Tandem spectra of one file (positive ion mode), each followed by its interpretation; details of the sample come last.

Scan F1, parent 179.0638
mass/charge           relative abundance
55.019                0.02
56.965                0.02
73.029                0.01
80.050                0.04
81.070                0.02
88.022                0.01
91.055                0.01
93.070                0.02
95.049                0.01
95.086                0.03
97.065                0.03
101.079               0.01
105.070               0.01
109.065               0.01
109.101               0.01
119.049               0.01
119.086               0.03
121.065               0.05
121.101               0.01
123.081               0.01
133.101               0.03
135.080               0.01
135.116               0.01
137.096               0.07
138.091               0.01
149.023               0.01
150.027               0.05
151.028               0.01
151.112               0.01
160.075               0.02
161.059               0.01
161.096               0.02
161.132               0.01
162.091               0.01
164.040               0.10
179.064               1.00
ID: Composition C9H11N2S+; not identified further. A better scan would help confirm this. It comes off at 180 s.

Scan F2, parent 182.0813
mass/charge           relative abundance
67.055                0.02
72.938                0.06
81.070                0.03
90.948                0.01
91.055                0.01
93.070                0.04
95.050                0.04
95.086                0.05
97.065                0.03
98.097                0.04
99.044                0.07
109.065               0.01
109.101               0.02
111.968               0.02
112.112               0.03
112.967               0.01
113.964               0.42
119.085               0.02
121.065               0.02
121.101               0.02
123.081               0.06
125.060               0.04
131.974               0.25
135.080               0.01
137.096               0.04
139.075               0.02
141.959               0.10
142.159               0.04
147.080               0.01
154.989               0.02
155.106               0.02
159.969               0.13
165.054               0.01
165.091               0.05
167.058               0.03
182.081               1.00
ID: Tentative composition C9H12NO3+. It comes off at 180 s.

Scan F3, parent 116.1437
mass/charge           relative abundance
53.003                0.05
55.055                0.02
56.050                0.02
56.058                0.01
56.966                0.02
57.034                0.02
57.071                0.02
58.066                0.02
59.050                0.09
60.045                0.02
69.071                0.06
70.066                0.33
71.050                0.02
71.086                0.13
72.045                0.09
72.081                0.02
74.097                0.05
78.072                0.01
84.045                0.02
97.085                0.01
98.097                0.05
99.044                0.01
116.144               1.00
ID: Tentative composition C7H18N+. The call may need more than this one scan. It comes off at 189 s.

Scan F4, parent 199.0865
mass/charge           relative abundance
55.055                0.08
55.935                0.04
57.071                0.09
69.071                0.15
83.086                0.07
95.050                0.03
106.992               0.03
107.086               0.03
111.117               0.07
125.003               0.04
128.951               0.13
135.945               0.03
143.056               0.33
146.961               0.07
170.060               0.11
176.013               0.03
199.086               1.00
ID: Tentative composition C12H11N2O+. The call may need more than this one scan. It comes off at 193 s.

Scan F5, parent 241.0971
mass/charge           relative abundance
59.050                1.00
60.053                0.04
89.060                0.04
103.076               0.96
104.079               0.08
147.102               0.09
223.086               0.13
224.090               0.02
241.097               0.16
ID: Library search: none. Formula: undetermined. Neutral losses: H2O to 223.086. By mass alone: 103.076 C5H11O2+. It comes off at 195 s.

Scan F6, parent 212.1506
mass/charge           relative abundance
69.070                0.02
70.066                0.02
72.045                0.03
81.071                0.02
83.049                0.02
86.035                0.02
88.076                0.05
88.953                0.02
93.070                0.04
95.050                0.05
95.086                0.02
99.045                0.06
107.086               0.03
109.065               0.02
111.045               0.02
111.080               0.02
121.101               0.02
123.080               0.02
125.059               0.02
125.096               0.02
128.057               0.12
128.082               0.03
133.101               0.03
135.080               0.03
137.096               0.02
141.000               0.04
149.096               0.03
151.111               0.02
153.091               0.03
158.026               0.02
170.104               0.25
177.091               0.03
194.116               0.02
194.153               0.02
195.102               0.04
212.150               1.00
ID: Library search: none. Formula candidates: C9H18N5O+ (41% of fragment height). Neutral losses: C3H6 to 170.104. By mass alone: 170.104 C6H12N5O+, 153.091 C9H13O2+, 137.096 C9H13O+, 128.082 C5H10N3O+. It comes off at 205 s.

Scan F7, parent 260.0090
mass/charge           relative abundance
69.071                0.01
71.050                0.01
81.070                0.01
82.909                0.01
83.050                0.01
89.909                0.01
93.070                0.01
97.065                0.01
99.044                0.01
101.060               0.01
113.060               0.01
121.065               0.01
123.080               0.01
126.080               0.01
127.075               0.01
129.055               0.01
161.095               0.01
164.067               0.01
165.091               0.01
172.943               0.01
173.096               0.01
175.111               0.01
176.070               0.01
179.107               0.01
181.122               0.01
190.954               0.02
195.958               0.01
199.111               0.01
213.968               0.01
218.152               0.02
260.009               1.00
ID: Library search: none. Formula: undetermined. Neutral losses: C2H6O to 213.968. It comes off at 207 s.

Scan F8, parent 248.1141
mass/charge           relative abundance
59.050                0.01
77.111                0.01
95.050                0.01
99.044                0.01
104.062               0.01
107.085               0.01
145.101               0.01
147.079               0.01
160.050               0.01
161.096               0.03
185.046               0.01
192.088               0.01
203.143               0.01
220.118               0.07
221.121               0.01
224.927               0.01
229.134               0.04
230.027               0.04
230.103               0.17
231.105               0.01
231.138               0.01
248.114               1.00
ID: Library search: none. Formula: undetermined. Neutral losses: H2O to 230.103, CO to 220.118. By mass alone: 145.101 C11H13+, 107.085 C8H11+, 99.044 C5H7O2+, 95.050 C6H7O+. It comes off at 211 s.

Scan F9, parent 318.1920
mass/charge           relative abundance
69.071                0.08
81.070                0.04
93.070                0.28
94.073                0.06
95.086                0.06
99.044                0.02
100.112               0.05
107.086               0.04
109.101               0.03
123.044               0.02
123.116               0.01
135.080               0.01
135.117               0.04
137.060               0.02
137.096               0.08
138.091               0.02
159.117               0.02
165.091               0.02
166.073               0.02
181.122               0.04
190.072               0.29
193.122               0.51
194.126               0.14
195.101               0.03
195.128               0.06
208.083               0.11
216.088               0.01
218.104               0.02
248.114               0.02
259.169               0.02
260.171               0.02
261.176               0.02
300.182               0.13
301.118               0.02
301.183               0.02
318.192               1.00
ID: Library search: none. Formula: undetermined. Neutral losses: H2O to 300.182. By mass alone: 137.096 C9H13O+, 135.117 C10H15+, 109.101 C8H13+, 107.086 C8H11+, 100.112 C6H14N+, 95.086 C7H11+, 93.070 C7H9+, 81.070 C6H9+. It comes off at 214 s.

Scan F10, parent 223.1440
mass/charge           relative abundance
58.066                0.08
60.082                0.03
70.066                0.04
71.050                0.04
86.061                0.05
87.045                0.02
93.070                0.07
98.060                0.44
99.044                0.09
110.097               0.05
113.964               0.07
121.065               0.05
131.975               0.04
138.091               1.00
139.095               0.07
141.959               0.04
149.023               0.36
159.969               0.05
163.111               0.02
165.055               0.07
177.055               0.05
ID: Tentative composition C12H19N2O2+. Estimated probability 0.65. It comes off at 217 s.
Assigned peaks: 138.091 = C8H12NO+ loss of C4H7NO; 121.065 = C8H9O+; 110.097 = C7H12N+; 99.044 = C5H7O2+; 98.060 = C5H8NO+; 93.070 = C7H9+; 86.061 = C4H8NO+; 70.066 = C4H8N+; 58.066 = C3H8N+

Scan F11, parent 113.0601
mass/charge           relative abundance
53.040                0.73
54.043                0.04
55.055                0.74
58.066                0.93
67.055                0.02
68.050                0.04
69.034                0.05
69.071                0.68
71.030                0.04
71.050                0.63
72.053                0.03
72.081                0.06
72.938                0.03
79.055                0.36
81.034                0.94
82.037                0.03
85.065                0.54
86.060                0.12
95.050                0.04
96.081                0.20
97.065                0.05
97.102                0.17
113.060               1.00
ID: Ion C6H9O2+, likely [M+H]+ of C6H8O2; structure open. Estimated probability 0.81. It comes off at 236 s.
Assigned peaks: 113.060 = precursor; 85.065 = C5H9O+ loss of CO; 81.034 = C5H5O+ loss of CH4O; 71.050 = C4H7O+ loss of C2H2O; 69.071 = C5H9+ loss of CO2; 69.034 = C4H5O+ loss of C2H4O; 55.055 = C4H7+ loss of C2H2O2; 53.040 = C4H5+ loss of C2H4O2

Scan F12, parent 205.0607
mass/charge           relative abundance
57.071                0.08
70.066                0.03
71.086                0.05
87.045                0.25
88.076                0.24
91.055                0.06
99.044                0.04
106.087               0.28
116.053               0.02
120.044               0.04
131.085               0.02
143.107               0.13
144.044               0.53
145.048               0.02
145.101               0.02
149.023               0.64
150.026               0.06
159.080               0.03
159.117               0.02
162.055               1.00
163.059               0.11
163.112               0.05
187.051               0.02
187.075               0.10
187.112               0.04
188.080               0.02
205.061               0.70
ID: Tentative composition C10H9N2O3+. Estimated probability 0.63. It comes off at 243 s.
Assigned peaks: 205.061 = precursor; 162.055 = C9H8NO2+ loss of HNCO; 149.023 = C8H5O3+ loss of C2H4N2; 144.044 = C9H6NO+ loss of CH3NO2; 120.044 = C7H6NO+ loss of C3H3NO2; 91.055 = C7H7+

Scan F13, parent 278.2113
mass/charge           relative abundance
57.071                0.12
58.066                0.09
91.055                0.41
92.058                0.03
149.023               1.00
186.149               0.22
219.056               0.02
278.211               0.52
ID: Ion C17H28NO2+, likely [M]+ of C17H28NO2; structure open. It comes off at 254 s.

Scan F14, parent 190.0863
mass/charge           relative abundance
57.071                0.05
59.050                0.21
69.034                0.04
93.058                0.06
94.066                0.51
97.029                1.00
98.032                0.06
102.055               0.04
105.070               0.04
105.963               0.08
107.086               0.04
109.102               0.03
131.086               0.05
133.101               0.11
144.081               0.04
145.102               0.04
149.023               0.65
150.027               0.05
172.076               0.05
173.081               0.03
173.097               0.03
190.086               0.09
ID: Ion C11H12NO2+, likely [M+H]+ of C11H11NO2; structure open. Estimated probability 0.77. It comes off at 258 s.
Assigned peaks: 190.086 = precursor; 172.076 = C11H10NO+ loss of H2O; 131.086 = C10H11+ loss of CHNO2; 105.070 = C8H9+ loss of C3H3NO2; 102.055 = C4H8NO2+ loss of C7H4; 97.029 = C5H5O2+ loss of C6H7N; 94.066 = C6H8N+ loss of C5H4O2; 59.050 = C3H7O+

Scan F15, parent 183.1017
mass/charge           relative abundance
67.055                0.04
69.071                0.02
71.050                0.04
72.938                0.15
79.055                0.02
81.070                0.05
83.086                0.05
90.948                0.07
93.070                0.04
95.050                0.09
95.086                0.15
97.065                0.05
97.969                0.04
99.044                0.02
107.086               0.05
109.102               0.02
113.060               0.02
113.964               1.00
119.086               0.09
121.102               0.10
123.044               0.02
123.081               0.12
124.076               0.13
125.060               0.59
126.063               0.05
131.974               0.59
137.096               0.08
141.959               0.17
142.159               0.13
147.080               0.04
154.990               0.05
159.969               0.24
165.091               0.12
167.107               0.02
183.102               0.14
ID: Ion C10H15O3+, likely [M+H]+ of C10H14O3; structure open. Much of the strong signal is not assigned to this ion. It comes off at 263 s.

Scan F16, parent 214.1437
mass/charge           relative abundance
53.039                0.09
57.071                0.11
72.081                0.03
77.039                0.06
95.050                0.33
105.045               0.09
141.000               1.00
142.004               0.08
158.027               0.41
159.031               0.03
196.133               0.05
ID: Tentative composition C11H20NO3+. Another ion of the same compound would help confirm this. Much of the strong signal is not assigned to this ion. It comes off at 263 s.

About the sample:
Organism listed for the study: Water
Sample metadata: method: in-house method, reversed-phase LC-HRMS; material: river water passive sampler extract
